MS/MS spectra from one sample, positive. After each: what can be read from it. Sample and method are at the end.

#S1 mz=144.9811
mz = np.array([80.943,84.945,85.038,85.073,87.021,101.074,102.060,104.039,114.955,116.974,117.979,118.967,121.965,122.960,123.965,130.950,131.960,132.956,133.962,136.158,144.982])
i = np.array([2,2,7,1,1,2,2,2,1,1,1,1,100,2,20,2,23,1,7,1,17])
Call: Likely inorganic or metal-containing ion. RT = 9.5 min

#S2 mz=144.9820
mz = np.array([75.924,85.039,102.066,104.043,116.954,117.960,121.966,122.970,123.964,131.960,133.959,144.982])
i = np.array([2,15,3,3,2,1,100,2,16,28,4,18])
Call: Likely inorganic or metal-containing ion. RT = 9.5 min

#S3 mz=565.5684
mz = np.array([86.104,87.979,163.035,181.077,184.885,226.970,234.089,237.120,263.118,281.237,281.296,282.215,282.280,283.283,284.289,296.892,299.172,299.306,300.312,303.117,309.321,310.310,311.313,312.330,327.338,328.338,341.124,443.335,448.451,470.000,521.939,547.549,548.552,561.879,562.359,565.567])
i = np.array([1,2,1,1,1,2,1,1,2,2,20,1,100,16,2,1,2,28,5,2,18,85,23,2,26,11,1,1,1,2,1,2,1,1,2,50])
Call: [M+H]+ of C36H72N2O2; probably N-[2-(hexadecanoylamino)ethyl]octadecanamide, CCCCCCCCCCCCCCCCCC(=O)NCCNC(=O)CCCCCCCCCCCCCCC or a near isomer. Class: Fatty Acyls. RT = 9.5 min.
Peak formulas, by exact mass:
- m/z 565.567 C36H73N2O2+ (precursor)
- m/z 327.338 C20H43N2O+
- m/z 310.310 C20H40NO+
- m/z 299.306 C18H39N2O+
- m/z 282.280 C18H36NO+
- m/z 281.296 C18H37N2+
Structure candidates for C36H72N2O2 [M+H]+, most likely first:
- N-[2-(hexadecanoylamino)ethyl]octadecanamide, CCCCCCCCCCCCCCCCCC(=O)NCCNC(=O)CCCCCCCCCCCCCCC (0.73)
- other (0.27)

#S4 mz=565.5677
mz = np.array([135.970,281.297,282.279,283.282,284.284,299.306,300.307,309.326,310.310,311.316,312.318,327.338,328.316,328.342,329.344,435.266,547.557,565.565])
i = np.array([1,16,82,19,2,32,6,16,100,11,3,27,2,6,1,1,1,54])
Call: [M+H]+ of C36H72N2O2; probably N-[2-(hexadecanoylamino)ethyl]octadecanamide, CCCCCCCCCCCCCCCCCC(=O)NCCNC(=O)CCCCCCCCCCCCCCC or a near isomer. Class: Fatty Acyls. RT = 9.6 min.
Peak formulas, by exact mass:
- m/z 565.565 C36H73N2O2+ (precursor)
- m/z 327.338 C20H43N2O+
- m/z 310.310 C20H40NO+
- m/z 309.326 C20H41N2+
- m/z 299.306 C18H39N2O+
- m/z 282.279 C18H36NO+
Structure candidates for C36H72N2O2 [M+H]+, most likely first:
- N-[2-(hexadecanoylamino)ethyl]octadecanamide, CCCCCCCCCCCCCCCCCC(=O)NCCNC(=O)CCCCCCCCCCCCCCC (0.73)
- other (0.27)

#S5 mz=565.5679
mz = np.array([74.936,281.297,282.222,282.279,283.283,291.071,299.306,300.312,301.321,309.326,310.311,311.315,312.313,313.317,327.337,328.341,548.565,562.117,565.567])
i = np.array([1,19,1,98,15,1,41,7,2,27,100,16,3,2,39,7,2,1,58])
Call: [M+H]+ of C36H72N2O2; probably N-[2-(hexadecanoylamino)ethyl]octadecanamide, CCCCCCCCCCCCCCCCCC(=O)NCCNC(=O)CCCCCCCCCCCCCCC or a near isomer. Class: Fatty Acyls. RT = 9.6 min.
Peak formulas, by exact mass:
- m/z 565.567 C36H73N2O2+ (precursor)
- m/z 327.337 C20H43N2O+
- m/z 310.311 C20H40NO+
- m/z 309.326 C20H41N2+
- m/z 299.306 C18H39N2O+
- m/z 282.279 C18H36NO+
Structure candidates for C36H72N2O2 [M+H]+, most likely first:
- N-[2-(hexadecanoylamino)ethyl]octadecanamide, CCCCCCCCCCCCCCCCCC(=O)NCCNC(=O)CCCCCCCCCCCCCCC (0.73)
- other (0.27)

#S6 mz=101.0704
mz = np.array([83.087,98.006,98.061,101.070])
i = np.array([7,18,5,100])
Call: Tentative composition C4H9N2O+. RT = 9.7 min

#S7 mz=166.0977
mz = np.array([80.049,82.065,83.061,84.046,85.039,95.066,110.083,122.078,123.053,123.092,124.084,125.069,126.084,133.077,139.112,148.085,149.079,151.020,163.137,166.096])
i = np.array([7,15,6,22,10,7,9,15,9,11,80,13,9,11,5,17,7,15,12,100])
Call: The ion is C8H12N3O+. A better scan would help confirm this. RT = 9.7 min

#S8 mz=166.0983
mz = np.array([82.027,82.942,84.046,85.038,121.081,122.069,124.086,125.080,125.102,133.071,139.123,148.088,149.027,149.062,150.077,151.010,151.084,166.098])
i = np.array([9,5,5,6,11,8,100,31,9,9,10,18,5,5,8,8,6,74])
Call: Tentative composition C8H12N3O+. A better scan would help confirm this. RT = 9.8 min.
Peak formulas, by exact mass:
- m/z 166.098 C8H12N3O+ (precursor)
- m/z 124.086 C6H10N3+ (C2H2O lost)
- m/z 85.038 C3H5N2O+ (C5H7N lost)
Structure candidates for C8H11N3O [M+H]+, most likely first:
- N-(2,5-dimethylpyrimidin-4-yl)acetamide, CC(=O)Nc1nc(C)ncc1C (in silico) (0.06)
- CC(=O)Nc1cnc(C)nc1C (in silico) (0.03)
- CC(=O)Nc1nc(C)cnc1C (in silico) (0.03)
- other (0.88)

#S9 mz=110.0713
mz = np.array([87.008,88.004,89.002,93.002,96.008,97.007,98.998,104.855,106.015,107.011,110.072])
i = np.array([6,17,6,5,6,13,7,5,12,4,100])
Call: Likely formula C5H7N3 ([M+H]+, ion C5H8N3+). RT = 9.9 min

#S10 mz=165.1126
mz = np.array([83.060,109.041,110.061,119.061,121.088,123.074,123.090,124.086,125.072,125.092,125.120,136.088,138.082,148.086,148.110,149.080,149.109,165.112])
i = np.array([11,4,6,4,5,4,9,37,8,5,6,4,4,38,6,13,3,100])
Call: The ion is C8H13N4+. A better scan would help confirm this. RT = 9.9 min.
Peak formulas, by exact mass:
- m/z 165.112 C8H13N4+ (precursor)
- m/z 148.086 C8H10N3+ (NH3 lost)
- m/z 136.088 C7H10N3+ (CH3N lost)
- m/z 124.086 C6H10N3+ (C2H3N lost)
- m/z 123.090 C7H11N2+ (CH2N2 lost)
- m/z 119.061 C7H7N2+ (CH6N2 lost)
- m/z 83.060 C4H7N2+ (C4H6N2 lost)

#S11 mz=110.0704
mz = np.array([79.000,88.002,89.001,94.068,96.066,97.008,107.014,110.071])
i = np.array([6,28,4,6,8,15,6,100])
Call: The ion is C5H8N3+. A better scan would help confirm this. RT = 9.9 min

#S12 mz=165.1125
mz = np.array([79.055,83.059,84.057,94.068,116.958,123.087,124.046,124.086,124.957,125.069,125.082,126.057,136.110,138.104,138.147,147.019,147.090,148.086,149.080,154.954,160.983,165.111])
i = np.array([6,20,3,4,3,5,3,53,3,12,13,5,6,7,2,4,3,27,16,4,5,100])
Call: Neutral losses: NH3 to 148.086. Ranked ion formulas (unconfirmed): C8H13N4+ (score 0.87, explains 40%). If C8H13N4+: assigned ions: 148.086 C8H10N3+, 125.082 C5H9N4+, 124.086 C6H10N3+, 83.059 C4H7N2+, 79.055 C6H7+. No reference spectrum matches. RT = 9.9 min

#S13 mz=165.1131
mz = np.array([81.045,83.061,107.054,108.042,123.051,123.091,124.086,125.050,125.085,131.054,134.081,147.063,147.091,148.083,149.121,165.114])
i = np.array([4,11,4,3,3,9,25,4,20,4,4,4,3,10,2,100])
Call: Tentative composition C8H13N4+. A better scan would help confirm this. RT = 10.0 min

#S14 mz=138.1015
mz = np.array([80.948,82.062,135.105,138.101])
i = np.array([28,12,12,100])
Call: Tentative composition C7H12N3+. A better scan would help confirm this. RT = 10.0 min

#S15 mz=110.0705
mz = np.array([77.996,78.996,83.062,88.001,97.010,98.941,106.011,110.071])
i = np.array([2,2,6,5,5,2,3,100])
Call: Likely formula C5H7N3 ([M+H]+, ion C5H8N3+). RT = 10.0 min

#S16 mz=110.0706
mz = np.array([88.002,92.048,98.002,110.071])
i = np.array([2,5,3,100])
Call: Tentative composition C5H8N3+. RT = 10.0 min

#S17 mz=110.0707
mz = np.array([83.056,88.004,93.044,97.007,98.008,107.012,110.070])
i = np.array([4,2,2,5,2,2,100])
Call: The ion is C5H8N3+. A better scan would help confirm this. RT = 10.0 min

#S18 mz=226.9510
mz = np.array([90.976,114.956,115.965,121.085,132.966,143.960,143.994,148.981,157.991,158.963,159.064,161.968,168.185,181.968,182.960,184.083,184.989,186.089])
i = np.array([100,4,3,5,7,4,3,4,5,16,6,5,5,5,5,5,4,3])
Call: Likely salt cluster ion: C3H3O6Na4+. A better scan would help confirm this. RT = 10.0 min

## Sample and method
Organism listed for the study: Homo sapiens
Acquired on: maXis
Study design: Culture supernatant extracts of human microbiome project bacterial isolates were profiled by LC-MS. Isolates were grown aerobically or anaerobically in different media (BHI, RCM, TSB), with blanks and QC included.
Sample metadata: setting: anaerobic; method: C18 reverse phase, positive ESI, maXis Impact HD; strain: Lachnospiraceae sp. 5 1 57FAA; extract: SPE, 100% methanol elution; medium: tryptic soy broth; material: culture supernatant
Dataset: HMP cultures full set
MassIVE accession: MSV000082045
